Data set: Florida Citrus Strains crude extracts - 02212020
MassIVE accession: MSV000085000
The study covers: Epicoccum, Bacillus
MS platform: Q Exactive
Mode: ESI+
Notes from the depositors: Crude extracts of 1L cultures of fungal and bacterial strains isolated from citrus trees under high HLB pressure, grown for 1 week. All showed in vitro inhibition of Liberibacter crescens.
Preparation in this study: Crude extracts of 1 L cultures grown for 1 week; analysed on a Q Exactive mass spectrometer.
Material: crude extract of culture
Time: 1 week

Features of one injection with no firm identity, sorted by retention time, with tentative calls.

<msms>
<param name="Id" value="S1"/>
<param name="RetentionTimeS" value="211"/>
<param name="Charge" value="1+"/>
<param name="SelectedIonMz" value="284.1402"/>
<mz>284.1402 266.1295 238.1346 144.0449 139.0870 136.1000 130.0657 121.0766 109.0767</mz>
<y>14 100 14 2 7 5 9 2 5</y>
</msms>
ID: Likely cyclo(L-Trp-L-Pro), O=C1NC(Cc2c[nH]c3ccccc23)C(=O)N2CCCC12 or a close isomer (C16H17N3O2, [M+H]+).
Candidates for C16H17N3O2 [M+H]+, with the chance of each: cyclo(L-Trp-L-Pro), O=C1NC(Cc2c[nH]c3ccccc23)C(=O)N2CCCC12 (0.71) | something else (0.29)
Annotated peaks: 284.1402 = C16H18N3O2+ (precursor) | 266.1295 = C16H16N3O+ loss of H2O | 238.1346 = C15H16N3+ loss of CH2O2 | 139.0870 = C7H11N2O+ | 130.0657 = C9H8N+ | 109.0767 = C6H9N2+

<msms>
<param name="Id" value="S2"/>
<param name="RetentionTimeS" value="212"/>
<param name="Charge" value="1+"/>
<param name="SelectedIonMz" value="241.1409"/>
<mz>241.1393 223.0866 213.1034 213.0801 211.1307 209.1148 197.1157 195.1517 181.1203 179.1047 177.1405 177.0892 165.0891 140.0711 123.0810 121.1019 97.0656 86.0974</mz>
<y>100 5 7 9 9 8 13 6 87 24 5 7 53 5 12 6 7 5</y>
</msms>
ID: Losses from the precursor: CH2O to 211.1307, C2H4O2 to 181.1203. No confident formula. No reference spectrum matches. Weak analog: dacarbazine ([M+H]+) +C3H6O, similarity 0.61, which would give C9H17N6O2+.

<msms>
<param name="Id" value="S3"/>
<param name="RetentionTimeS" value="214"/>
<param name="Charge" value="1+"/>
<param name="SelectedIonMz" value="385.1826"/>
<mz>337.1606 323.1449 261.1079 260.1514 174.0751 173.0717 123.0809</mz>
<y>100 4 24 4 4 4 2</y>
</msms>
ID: Ion formula probably C13H26N6NaO6+.
Candidates for C13H26N6O6 [M+Na]+, with the chance of each: COCN(COC)c1nc(N(CO)CO)nc(N(COC)COC)n1 (0.32) | COCN(CO)c1nc(N(CO)COC)nc(N(COC)COC)n1 (0.12) | something else (0.56)
Annotated peaks: 337.1606 = C12H22N6NaO4+ loss of CH4O2

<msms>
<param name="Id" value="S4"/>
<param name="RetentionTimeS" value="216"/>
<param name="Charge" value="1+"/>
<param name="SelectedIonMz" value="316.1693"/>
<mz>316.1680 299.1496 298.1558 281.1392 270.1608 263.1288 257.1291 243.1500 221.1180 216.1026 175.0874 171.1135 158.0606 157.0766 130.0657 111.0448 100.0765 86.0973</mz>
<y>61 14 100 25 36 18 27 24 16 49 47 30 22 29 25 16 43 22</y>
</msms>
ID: [M+H]+ of C17H21N3O3; a weak lead is CC(C)CC1NC(=O)C2CC3(O)c4ccccc4NC3N2C1=O or something close to it.
Annotated peaks: 316.1680 = C17H22N3O3+ (precursor) | 298.1558 = C17H20N3O2+ loss of H2O | 270.1608 = C16H20N3O+ loss of CH2O2 | 257.1291 = C15H17N2O2+ loss of C2H5NO | 243.1500 = C15H19N2O+ loss of C2H3NO2 | 221.1180 = C13H17O3+ loss of C4H5N3 | 216.1026 = C13H14NO2+ | 175.0874 = C10H11N2O+ | 171.1135 = C8H15N2O2+ | 158.0606 = C10H8NO+ | 157.0766 = C10H9N2+ | 130.0657 = C9H8N+ | 111.0448 = C6H7O2+ | 100.0765 = C5H10NO+ | 86.0973 = C5H12N+

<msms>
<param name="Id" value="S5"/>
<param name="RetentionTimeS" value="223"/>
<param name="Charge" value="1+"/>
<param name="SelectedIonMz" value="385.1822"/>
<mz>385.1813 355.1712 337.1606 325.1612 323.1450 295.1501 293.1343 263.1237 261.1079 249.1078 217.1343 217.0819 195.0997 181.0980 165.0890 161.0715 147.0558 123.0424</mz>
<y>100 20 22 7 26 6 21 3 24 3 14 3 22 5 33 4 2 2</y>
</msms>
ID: Ion formula probably C13H26N6NaO6+.
Annotated peaks: 385.1813 = C13H26N6NaO6+ (precursor) | 355.1712 = C12H24N6NaO5+ loss of CH2O | 337.1606 = C12H22N6NaO4+ loss of CH4O2 | 325.1612 = C11H22N6NaO4+ loss of C2H4O2 | 323.1450 = C11H20N6NaO4+ loss of C2H6O2 | 295.1501 = C10H20N6NaO3+ loss of C3H6O3 | 293.1343 = C10H18N6NaO3+ loss of C3H8O3 | 181.0980 = C9H13N2O2+ | 161.0715 = C9H9N2O+ | 147.0558 = C8H7N2O+

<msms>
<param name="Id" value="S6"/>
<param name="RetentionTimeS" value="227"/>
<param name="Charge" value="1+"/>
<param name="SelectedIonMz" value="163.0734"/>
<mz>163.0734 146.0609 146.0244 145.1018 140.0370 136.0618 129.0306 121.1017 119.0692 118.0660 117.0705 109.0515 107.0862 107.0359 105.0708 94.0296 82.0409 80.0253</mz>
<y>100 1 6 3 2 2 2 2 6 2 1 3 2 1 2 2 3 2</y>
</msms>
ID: The ion at 82.0409 would be the monomer if this is a proton-bound dimer. Losses from the precursor: HCN to 136.0618. Low-mass fragments fit 118.0660 C8H8N+, 109.0515 C4H5N4+, 107.0862 C8H11+, 107.0359 C4H3N4+, 94.0296 C5H4NO+. No confident formula. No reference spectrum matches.

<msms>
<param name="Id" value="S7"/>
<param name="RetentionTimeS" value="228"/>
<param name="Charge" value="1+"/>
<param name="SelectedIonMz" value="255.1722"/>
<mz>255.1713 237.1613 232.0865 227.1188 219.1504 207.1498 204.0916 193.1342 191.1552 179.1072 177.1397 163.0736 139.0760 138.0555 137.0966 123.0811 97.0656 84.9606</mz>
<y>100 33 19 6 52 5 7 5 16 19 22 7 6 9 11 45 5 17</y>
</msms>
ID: Losses from the precursor: H2O to 237.1613, 2 H2O to 219.1504, CH2O2 + H2O to 191.1552. Tentative formulas, best first: C13H23N2O3+ (77% of fragment height). The first would be C13H22N2O3 as [M+H]+. Under C13H23N2O3+: fragment formulas: 237.1613 C13H21N2O2+, 219.1504 C13H19N2O+, 207.1498 C12H19N2O+, 193.1342 C11H17N2O+, 191.1552 C12H19N2+, 179.1072 C11H15O2+, 177.1397 C11H17N2+, 139.0760 C8H11O2+, 138.0555 C7H8NO2+, 137.0966 C9H13O+, 123.0811 C8H11O+, 97.0656 C6H9O+. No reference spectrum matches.

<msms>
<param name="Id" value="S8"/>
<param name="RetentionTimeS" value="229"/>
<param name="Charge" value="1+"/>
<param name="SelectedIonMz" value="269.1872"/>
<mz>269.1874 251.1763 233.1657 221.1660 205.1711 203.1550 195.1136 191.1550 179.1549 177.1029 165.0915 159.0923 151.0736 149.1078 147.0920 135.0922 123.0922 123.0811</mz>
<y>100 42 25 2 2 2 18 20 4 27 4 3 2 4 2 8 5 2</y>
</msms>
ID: C14H25N2O3+; most likely C14H24N2O3 as [M+H]+. No structure assigned.
Annotated peaks: 269.1874 = C14H25N2O3+ (precursor) | 251.1763 = C14H23N2O2+ loss of H2O | 233.1657 = C14H21N2O+ loss of 2 H2O | 205.1711 = C13H21N2+ loss of CH2O2 + H2O | 203.1550 = C13H19N2+ loss of CH6O3 | 195.1136 = C10H15N2O2+ loss of C4H10O | 191.1550 = C12H19N2+ loss of C2H6O3 | 179.1549 = C11H19N2+ loss of C3H6O3 | 165.0915 = C10H13O2+ | 149.1078 = C9H13N2+ | 147.0920 = C9H11N2+ | 135.0922 = C8H11N2+ | 123.0922 = C7H11N2+ | 123.0811 = C8H11O+

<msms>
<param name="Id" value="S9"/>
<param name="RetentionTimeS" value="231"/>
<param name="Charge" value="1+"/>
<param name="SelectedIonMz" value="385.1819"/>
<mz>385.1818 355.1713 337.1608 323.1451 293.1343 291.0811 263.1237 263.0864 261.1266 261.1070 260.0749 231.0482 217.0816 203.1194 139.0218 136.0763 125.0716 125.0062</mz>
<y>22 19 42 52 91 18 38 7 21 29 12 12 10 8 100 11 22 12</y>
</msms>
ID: C13H26N6NaO6+; most likely C13H26N6O6 as [M+Na]+. No structure assigned. A better scan would help confirm this.
Candidates for C13H26N6O6 [M+Na]+, with the chance of each: COCN(CO)c1nc(N(CO)COC)nc(N(COC)COC)n1 (0.43) | COCN(COC)c1nc(N(CO)CO)nc(N(COC)COC)n1 (0.08) | something else (0.49)
Annotated peaks: 385.1818 = C13H26N6NaO6+ (precursor) | 355.1713 = C12H24N6NaO5+ loss of CH2O | 337.1608 = C12H22N6NaO4+ loss of CH4O2 | 323.1451 = C11H20N6NaO4+ loss of C2H6O2 | 293.1343 = C10H18N6NaO3+ loss of C3H8O3 | 261.1070 = C8H18N2NaO6+ | 136.0763 = C8H10NO+ | 125.0716 = C6H9N2O+

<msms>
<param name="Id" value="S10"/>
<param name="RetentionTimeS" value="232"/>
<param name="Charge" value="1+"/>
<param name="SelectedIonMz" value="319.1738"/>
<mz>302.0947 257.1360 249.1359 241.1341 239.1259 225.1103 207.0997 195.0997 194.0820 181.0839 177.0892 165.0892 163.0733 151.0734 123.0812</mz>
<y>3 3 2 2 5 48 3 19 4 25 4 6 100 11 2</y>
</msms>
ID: [M+H]+ of C11H22N6O5; a weak lead is COCN(CO)c1nc(NCO)nc(N(COC)COC)n1 or something close to it.
Candidates for C11H22N6O5 [M+H]+, with the chance of each: COCN(CO)c1nc(NCO)nc(N(COC)COC)n1 (0.30) | COCNc1nc(N(CO)COC)nc(N(CO)COC)n1 (0.24) | something else (0.46)
Annotated peaks: 239.1259 = C9H15N6O2+ loss of C2H8O3 | 225.1103 = C8H13N6O2+ loss of C3H10O3 | 165.0892 = C6H9N6+ | 163.0733 = C6H7N6+

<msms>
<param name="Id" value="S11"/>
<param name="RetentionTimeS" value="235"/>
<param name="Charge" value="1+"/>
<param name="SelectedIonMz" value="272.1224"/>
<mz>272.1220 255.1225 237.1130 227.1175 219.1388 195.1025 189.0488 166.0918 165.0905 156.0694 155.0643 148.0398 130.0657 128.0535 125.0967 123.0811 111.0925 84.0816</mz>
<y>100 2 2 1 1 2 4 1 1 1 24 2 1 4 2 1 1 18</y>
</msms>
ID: C15H18N3S+; most likely C15H17N3S as [M+H]+. No structure assigned.
Annotated peaks: 272.1220 = C15H18N3S+ (precursor) | 189.0488 = C10H9N2S+ loss of C5H9N | 155.0643 = C7H11N2S+ | 130.0657 = C9H8N+ | 128.0535 = C6H10NS+ | 84.0816 = C5H10N+

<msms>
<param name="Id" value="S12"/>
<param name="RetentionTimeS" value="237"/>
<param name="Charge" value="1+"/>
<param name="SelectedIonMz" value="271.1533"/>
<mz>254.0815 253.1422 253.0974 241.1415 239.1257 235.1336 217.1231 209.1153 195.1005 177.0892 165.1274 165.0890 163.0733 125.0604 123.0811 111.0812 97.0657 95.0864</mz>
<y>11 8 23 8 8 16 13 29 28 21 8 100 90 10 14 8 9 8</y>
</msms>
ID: Ion formula probably C12H24NaO5+.
Annotated peaks: 253.1422 = C12H22NaO4+ loss of H2O | 241.1415 = C11H22NaO4+ loss of CH2O | 239.1257 = C11H20NaO4+ loss of CH4O | 209.1153 = C10H18NaO3+ loss of C2H6O2 | 195.1005 = C9H16NaO3+ loss of C3H8O2 | 165.1274 = C11H17O+ | 165.0890 = C8H14NaO2+ | 125.0604 = C7H9O2+ | 123.0811 = C8H11O+ | 111.0812 = C7H11O+ | 97.0657 = C6H9O+ | 95.0864 = C7H11+

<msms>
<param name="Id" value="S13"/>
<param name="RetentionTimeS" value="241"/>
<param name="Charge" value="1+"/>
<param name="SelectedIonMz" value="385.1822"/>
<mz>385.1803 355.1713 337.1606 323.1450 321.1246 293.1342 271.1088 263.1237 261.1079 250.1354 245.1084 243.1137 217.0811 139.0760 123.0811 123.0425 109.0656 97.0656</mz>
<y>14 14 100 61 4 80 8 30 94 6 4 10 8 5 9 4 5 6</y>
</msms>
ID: [M+Na]+ of C13H26N6O6; best candidate, uncertain: COCN(CO)c1nc(N(CO)COC)nc(N(COC)COC)n1.
Candidates for C13H26N6O6 [M+Na]+, with the chance of each: COCN(CO)c1nc(N(CO)COC)nc(N(COC)COC)n1 (0.51) | COCN(COC)c1nc(N(CO)CO)nc(N(COC)COC)n1 (0.10) | something else (0.39)
Annotated peaks: 385.1803 = C13H26N6NaO6+ (precursor) | 355.1713 = C12H24N6NaO5+ loss of CH2O | 337.1606 = C12H22N6NaO4+ loss of CH4O2 | 323.1450 = C11H20N6NaO4+ loss of C2H6O2 | 293.1342 = C10H18N6NaO3+ loss of C3H8O3 | 217.0811 = C6H14N2NaO5+ | 139.0760 = C8H11O2+ | 123.0811 = C8H11O+ | 109.0656 = C7H9O+ | 97.0656 = C6H9O+

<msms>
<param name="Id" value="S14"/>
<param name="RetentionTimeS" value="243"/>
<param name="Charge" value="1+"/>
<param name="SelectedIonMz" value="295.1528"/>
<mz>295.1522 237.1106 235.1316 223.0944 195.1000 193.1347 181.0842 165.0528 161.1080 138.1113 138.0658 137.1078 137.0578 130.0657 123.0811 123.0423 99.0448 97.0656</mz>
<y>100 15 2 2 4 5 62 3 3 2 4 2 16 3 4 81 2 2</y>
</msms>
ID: Ion formula probably C14H24NaO5+.
Annotated peaks: 295.1522 = C14H24NaO5+ (precursor) | 237.1106 = C11H18NaO4+ loss of C3H6O | 195.1000 = C9H16NaO3+ | 181.0842 = C8H14NaO3+ | 137.0578 = C6H10NaO2+ | 123.0811 = C8H11O+ | 123.0423 = C5H8NaO2+

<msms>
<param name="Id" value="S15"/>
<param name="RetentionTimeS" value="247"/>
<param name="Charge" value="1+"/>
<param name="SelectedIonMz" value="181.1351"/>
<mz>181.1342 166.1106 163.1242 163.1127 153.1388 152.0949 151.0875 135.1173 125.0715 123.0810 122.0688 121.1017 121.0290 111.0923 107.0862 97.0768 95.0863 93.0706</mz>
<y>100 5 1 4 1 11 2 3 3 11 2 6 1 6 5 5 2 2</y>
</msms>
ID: C10H17N2O+; most likely C10H16N2O as [M+H]+. No structure assigned.
Annotated peaks: 181.1342 = C10H17N2O+ (precursor) | 166.1106 = C9H14N2O+• | 163.1242 = C10H15N2+ loss of H2O | 153.1388 = C9H17N2+ loss of CO | 152.0949 = C8H12N2O+• | 151.0875 = C8H11N2O+ loss of C2H6 | 125.0715 = C6H9N2O+ loss of C4H8 | 123.0810 = C8H11O+ loss of C2H6N2 | 121.1017 = C9H13+ loss of CH4N2O | 111.0923 = C6H11N2+ loss of C4H6O | 107.0862 = C8H11+ loss of C2H6N2O | 97.0768 = C5H9N2+ loss of C5H8O | 95.0863 = C7H11+ loss of C3H6N2O | 93.0706 = C7H9+ loss of C3H8N2O

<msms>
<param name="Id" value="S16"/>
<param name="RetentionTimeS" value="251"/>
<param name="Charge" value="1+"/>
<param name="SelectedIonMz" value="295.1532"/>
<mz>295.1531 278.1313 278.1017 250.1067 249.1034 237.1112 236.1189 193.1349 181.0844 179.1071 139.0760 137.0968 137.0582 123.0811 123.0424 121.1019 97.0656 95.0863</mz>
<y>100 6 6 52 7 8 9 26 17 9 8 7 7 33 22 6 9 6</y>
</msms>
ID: Ion formula probably C14H24NaO5+. A better scan would help confirm this.
Annotated peaks: 295.1531 = C14H24NaO5+ (precursor) | 237.1112 = C11H18NaO4+ loss of C3H6O | 181.0844 = C8H14NaO3+ | 179.1071 = C11H15O2+ | 139.0760 = C8H11O2+ | 137.0968 = C9H13O+ | 137.0582 = C6H10NaO2+ | 123.0811 = C8H11O+ | 123.0424 = C5H8NaO2+ | 121.1019 = C9H13+ | 97.0656 = C6H9O+ | 95.0863 = C7H11+

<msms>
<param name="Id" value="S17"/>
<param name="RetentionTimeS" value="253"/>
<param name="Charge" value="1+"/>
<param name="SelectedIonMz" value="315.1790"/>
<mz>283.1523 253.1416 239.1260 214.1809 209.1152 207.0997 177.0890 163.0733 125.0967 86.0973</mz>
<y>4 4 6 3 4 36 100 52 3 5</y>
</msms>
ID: Ion formula probably C12H23N6O4+. This ion alone may not settle the call.

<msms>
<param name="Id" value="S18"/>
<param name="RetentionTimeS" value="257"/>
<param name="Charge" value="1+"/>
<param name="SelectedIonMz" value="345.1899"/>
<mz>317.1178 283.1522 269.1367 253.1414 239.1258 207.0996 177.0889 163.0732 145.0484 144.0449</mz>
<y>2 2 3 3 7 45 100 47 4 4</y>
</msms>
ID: Ion formula probably C13H25N6O5+. This ion alone may not settle the call.
Annotated peaks: 239.1258 = C9H15N6O2+ | 177.0889 = C7H9N6+ | 163.0732 = C6H7N6+ | 144.0449 = C9H6NO+

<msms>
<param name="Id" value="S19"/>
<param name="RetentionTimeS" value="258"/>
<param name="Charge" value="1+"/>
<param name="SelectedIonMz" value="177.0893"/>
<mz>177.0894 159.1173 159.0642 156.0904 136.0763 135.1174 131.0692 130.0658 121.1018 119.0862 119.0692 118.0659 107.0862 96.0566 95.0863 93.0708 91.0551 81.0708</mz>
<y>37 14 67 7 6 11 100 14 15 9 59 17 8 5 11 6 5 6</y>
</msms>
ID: Composition C7H9N6+; not identified further. Possibly formed in the source. Much of the strong signal is not assigned to this ion.

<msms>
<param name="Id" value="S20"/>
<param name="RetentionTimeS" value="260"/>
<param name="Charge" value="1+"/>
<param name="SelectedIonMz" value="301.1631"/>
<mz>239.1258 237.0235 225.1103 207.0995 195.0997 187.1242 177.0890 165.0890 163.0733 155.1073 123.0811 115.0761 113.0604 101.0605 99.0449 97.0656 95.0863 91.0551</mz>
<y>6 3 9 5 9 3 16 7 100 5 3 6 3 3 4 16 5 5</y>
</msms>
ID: C11H21N6O4+; most likely C11H20N6O4 as [M+H]+. No structure assigned.
Candidates, with the chance of each: COCNc1nc(N(CO)COC)nc(N(CO)COC)n1 as [M+H-H2O]+ (0.18) | COCNc1nc(NC(C)=O)nc(N(COC)COC)n1 as [M+H]+ (0.07) | COCN(CO)c1nc(NCO)nc(N(COC)COC)n1 as [M+H-H2O]+ (0.06) | COCNc1nc(N(C)COC)nc(N(C=O)COC)n1 as [M+H]+ (0.04) | something else (0.65)
Annotated peaks: 239.1258 = C9H15N6O2+ loss of C2H6O2 | 225.1103 = C8H13N6O2+ loss of C3H8O2 | 207.0995 = C8H11N6O+ loss of C3H10O3 | 195.0997 = C7H11N6O+ | 165.0890 = C6H9N6+ | 163.0733 = C6H7N6+ | 115.0761 = C6H11O2+ | 97.0656 = C6H9O+ | 95.0863 = C7H11+ | 91.0551 = C7H7+

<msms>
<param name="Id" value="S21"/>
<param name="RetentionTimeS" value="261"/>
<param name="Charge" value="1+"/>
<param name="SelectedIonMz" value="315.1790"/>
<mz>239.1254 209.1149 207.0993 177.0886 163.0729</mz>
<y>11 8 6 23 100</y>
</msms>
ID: Ion formula probably C12H23N6O4+. This ion alone may not settle the call.
Annotated peaks: 239.1254 = C9H15N6O2+ loss of C3H8O2 | 209.1149 = C8H13N6O+ | 177.0886 = C6H13N2O4+

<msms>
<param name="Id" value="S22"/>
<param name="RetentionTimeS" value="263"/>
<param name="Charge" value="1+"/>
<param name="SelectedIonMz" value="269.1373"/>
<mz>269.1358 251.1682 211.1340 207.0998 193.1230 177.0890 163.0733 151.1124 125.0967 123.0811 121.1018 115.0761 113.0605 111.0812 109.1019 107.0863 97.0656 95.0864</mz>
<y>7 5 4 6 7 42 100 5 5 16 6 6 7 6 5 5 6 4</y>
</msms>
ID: Ion formula probably C12H22NaO5+. The call may need more than this one scan.
Annotated peaks: 269.1358 = C12H22NaO5+ (precursor) | 211.1340 = C12H19O3+ loss of H3NaO2 | 207.0998 = C10H16NaO3+ loss of C2H6O2 | 193.1230 = C12H17O2+ loss of H5NaO3 | 177.0890 = C9H14NaO2+ loss of C3H8O3 | 163.0733 = C8H12NaO2+ | 151.1124 = C10H15O+ | 125.0967 = C8H13O+ | 123.0811 = C8H11O+ | 121.1018 = C9H13+ | 115.0761 = C6H11O2+ | 113.0605 = C6H9O2+ | 111.0812 = C7H11O+ | 109.1019 = C8H13+ | 107.0863 = C8H11+ | 97.0656 = C6H9O+ | 95.0864 = C7H11+

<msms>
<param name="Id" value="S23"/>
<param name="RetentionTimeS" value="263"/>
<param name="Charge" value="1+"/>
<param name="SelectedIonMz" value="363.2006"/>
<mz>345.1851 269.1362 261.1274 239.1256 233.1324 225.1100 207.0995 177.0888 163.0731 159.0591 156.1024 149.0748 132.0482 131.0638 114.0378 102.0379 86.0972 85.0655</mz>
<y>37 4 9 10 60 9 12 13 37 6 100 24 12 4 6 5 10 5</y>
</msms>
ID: C13H27N6O6+; most likely C13H26N6O6 as [M+H]+. No structure assigned. Class: Organonitrogen compounds. A better scan would help confirm this.
Candidates for C13H26N6O6 [M+H]+, with the chance of each: COCN(CO)c1nc(N(CO)COC)nc(N(COC)COC)n1 (0.38) | COCN(COC)c1nc(N(CO)CO)nc(N(COC)COC)n1 (0.17) | COCN(CO)c1nc(N(COC)COC)nc(N(CO)C(C)O)n1 (0.03) | something else (0.42)
Annotated peaks: 239.1256 = C8H19N2O6+ | 225.1100 = C7H17N2O6+ | 207.0995 = C7H15N2O5+ | 156.1024 = C8H14NO2+ | 86.0972 = C5H12N+ | 85.0655 = C5H9O+

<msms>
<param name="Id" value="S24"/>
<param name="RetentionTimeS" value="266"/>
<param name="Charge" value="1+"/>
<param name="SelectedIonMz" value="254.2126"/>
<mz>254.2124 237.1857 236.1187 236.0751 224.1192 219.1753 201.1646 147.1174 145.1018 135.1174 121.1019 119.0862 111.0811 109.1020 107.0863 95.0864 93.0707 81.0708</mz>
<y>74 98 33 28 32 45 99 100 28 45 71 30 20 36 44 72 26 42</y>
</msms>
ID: Composition C15H28NO2+; not identified further.
Annotated peaks: 254.2124 = C15H28NO2+ (precursor) | 237.1857 = C15H25O2+ loss of NH3 | 219.1753 = C15H23O+ loss of H2O + NH3 | 201.1646 = C15H21+ loss of 2 H2O + NH3 | 135.1174 = C10H15+ | 121.1019 = C9H13+ | 119.0862 = C9H11+ | 111.0811 = C7H11O+ | 109.1020 = C8H13+ | 107.0863 = C8H11+ | 95.0864 = C7H11+ | 93.0707 = C7H9+ | 81.0708 = C6H9+

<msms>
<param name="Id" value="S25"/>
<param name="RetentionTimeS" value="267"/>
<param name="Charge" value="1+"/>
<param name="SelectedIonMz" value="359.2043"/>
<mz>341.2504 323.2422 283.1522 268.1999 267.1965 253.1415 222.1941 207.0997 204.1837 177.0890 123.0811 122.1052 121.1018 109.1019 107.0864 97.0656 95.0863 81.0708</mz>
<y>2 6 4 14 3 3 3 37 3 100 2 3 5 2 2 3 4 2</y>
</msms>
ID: Ion formula probably C14H27N6O5+. A better scan would help confirm this.
Candidates for C14H28N6O6 [M+H-H2O]+, with the chance of each: COCN(CO)c1nc(N(COC)COC)nc(N(COC)COC)n1 (0.30) | something else (0.70)
Annotated peaks: 177.0890 = C7H9N6+ | 121.1018 = C9H13+
